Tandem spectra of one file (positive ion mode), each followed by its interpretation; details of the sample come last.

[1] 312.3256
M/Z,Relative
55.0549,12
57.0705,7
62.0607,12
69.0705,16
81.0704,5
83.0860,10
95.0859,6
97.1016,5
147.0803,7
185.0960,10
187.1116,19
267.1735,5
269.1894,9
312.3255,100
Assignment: Best ion formula, uncertain: C20H42NO+. This ion alone may not settle the call. Retention time: 558 s.

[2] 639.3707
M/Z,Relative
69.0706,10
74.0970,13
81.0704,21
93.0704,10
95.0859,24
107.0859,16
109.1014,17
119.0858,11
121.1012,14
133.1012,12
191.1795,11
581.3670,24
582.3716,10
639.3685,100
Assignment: By mass alone: 119.0858 C9H11+, 109.1014 C8H13+, 107.0859 C8H11+, 95.0859 C7H11+, 93.0704 C7H9+, 81.0704 C6H9+. Retention time: 558 s.

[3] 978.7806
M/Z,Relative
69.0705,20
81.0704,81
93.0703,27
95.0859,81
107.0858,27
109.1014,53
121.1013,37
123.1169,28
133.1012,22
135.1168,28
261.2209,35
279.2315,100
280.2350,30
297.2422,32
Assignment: By mass alone: 109.1014 C8H13+, 107.0858 C8H11+, 95.0859 C7H11+, 93.0703 C7H9+, 81.0704 C6H9+. Retention time: 558 s.

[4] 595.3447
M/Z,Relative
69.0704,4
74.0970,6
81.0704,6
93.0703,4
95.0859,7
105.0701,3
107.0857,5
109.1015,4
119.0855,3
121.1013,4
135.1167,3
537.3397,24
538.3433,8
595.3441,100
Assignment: By mass alone: 119.0855 C9H11+, 109.1015 C8H13+, 107.0857 C8H11+, 105.0701 C8H9+, 95.0859 C7H11+, 93.0703 C7H9+, 81.0704 C6H9+, 74.0970 C4H12N+. Retention time: 559 s.

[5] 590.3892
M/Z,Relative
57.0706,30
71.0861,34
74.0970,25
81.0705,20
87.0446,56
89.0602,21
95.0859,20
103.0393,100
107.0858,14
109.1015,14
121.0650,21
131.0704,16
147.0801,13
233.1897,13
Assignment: Best ion formula, uncertain: C30H56NO10+. This spectrum alone may not be enough to confirm it. (p = 0.55). Retention time: 559 s.
Assigned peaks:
- 233.1897 C16H25O+
- 147.0801 C10H11O+
- 131.0704 C6H11O3+
- 121.0650 C8H9O+
- 109.1015 C8H13+
- 107.0858 C8H11+
- 103.0393 C4H7O3+
- 95.0859 C7H11+
- 89.0602 C4H9O2+
- 87.0446 C4H7O2+
- 81.0705 C6H9+
- 71.0861 C5H11+
- 57.0706 C4H9+

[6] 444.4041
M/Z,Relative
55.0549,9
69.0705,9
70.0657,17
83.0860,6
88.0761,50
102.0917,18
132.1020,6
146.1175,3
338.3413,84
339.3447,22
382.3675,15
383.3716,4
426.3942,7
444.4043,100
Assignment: Likely formula C26H53NO4 ([M+H]+, ion C26H54NO4+). (p = 0.83). Retention time: 559 s.
Assigned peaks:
- 444.4043 precursor
- 426.3942 C26H52NO3+ (H2O lost)
- 382.3675 C24H48NO2+ (C2H6O2 lost)
- 338.3413 C22H44NO+
- 132.1020 C6H14NO2+
- 102.0917 C5H12NO+
- 88.0761 C4H10NO+
- 83.0860 C6H11+
- 70.0657 C4H8N+
- 69.0705 C5H9+
- 55.0549 C4H7+
Possible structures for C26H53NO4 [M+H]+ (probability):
- CCCCCCCCC=CCCCCCCCCN(CCO)CCOCCOCCO (in silico), p=15%
- something else, p=85%

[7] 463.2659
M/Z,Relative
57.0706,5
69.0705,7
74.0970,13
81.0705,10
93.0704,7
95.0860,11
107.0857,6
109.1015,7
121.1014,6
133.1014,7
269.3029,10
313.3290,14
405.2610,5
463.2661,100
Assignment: By mass alone: 109.1015 C8H13+, 107.0857 C8H11+, 95.0860 C7H11+, 93.0704 C7H9+, 74.0970 C4H12N+. Retention time: 559 s.

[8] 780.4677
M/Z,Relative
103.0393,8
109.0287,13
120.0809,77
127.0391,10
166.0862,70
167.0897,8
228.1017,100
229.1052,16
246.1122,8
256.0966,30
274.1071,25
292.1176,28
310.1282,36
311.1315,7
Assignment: By mass alone: 127.0391 C6H7O3+, 120.0809 C8H10N+, 109.0287 C6H5O2+, 103.0393 C4H7O3+. Possible markers: 120.0809 (phenylalanine immonium). Retention time: 560 s.

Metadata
Source given for the study: environmental samples
Acquired on: Q Exactive HF
Preparation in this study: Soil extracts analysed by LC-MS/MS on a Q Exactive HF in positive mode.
Material: forest soil
Setting: forest
Method: positive mode LC-MS/MS, Q Exactive HF
Data set: Tuebingen Forest Soil Meta-Metabolome
